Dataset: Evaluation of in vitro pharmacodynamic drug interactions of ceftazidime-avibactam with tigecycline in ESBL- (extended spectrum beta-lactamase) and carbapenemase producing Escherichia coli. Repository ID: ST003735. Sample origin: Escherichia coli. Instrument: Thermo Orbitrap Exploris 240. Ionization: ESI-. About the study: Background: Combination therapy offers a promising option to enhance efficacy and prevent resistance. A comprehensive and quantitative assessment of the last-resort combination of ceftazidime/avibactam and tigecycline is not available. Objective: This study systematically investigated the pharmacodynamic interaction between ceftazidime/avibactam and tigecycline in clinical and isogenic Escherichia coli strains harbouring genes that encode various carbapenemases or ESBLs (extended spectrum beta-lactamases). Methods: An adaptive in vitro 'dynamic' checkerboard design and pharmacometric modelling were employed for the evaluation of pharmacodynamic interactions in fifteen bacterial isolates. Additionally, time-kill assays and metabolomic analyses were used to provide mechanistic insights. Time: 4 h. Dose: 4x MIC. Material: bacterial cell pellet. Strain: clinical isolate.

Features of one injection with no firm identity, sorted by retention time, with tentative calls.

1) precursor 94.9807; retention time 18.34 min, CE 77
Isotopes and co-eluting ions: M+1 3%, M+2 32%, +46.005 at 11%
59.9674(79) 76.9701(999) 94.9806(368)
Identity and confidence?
Ion CH3O3S-, likely [M-H]- of CH4O3S; structure open. A better scan would help confirm this.
Possible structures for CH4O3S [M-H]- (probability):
0.29 Methanesulfonic acid, CS(=O)(=O)O
0.05 C=S(=O)(O)O
0.03 hydroxymethanesulfinic acid, O=S(O)CO
0.63 not listed
Assigned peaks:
94.9806 = CH3O3S- precursor
76.9701 = CHO2S-

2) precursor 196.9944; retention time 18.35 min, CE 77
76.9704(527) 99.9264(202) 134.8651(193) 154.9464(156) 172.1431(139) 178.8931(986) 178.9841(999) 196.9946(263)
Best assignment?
Likely inorganic or metal-containing ion.

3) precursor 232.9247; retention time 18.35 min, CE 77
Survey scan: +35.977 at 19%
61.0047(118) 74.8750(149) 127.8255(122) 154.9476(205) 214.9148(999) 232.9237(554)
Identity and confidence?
Likely inorganic or metal-containing ion.

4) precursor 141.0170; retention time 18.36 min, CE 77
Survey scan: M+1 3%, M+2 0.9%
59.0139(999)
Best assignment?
Ion formula probably C4H6NaO4-. This ion alone may not settle the call.
Assigned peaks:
59.0139 = C2H3O2-

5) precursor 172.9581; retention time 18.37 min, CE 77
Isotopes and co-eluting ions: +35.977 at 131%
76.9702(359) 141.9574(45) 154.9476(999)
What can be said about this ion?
Likely inorganic or metal-containing ion.

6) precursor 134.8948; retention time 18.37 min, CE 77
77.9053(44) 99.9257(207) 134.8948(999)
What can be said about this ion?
Likely inorganic or metal-containing ion. A better scan would help confirm this.

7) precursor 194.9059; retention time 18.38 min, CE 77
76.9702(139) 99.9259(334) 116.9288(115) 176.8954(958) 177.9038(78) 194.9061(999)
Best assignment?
Likely inorganic or metal-containing ion.

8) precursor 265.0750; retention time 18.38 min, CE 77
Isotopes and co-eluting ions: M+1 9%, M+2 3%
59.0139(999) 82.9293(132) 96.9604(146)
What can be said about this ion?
Ion formula probably C10H17O6S-.
Assigned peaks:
96.9604 = HO4S-
59.0139 = C2H3O2-

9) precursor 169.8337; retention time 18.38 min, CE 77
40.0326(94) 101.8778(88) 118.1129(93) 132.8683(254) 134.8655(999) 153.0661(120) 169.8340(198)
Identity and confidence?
Likely inorganic or metal-containing ion.

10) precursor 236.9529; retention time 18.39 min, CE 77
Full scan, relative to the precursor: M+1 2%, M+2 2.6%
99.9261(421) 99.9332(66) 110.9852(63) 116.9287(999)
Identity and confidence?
Likely inorganic or metal-containing ion. A better scan would help confirm this.

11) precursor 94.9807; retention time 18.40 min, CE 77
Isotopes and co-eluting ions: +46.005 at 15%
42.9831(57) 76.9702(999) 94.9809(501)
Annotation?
Ion CH3O3S-, likely [M-H]- of CH4O3S; structure open. A better scan would help confirm this.
Possible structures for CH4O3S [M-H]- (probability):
0.29 Methanesulfonic acid, CS(=O)(=O)O
0.05 C=S(=O)(O)O
0.03 hydroxymethanesulfinic acid, O=S(O)CO
0.63 not listed
Assigned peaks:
94.9809 = CH3O3S- precursor
76.9702 = CHO2S-

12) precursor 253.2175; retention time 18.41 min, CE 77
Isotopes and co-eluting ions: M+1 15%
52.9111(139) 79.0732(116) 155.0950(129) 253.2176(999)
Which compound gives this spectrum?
Composition C16H29O2-; not identified further.

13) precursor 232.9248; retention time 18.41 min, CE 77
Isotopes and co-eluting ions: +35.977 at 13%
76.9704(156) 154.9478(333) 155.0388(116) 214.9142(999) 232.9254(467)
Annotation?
Likely inorganic or metal-containing ion.

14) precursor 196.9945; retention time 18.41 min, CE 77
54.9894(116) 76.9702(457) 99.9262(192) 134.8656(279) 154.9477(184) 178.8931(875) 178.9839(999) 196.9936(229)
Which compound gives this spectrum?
Likely inorganic or metal-containing ion. The spectrum may be mixed.

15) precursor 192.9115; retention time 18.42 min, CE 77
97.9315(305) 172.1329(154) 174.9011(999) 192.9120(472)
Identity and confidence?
Likely inorganic or metal-containing ion. A better scan would help confirm this.

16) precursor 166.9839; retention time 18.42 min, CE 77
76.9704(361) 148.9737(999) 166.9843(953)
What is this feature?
Likely inorganic or metal-containing ion.

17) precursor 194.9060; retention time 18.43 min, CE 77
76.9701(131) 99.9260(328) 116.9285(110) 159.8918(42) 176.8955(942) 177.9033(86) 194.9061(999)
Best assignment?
Likely inorganic or metal-containing ion.

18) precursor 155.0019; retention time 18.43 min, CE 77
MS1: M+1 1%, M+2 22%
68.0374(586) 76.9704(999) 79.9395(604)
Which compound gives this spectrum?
Ion formula probably C3H7O5S-. A better scan would help confirm this.

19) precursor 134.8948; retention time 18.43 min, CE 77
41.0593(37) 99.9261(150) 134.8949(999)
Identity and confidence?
Likely inorganic or metal-containing ion. A better scan would help confirm this.
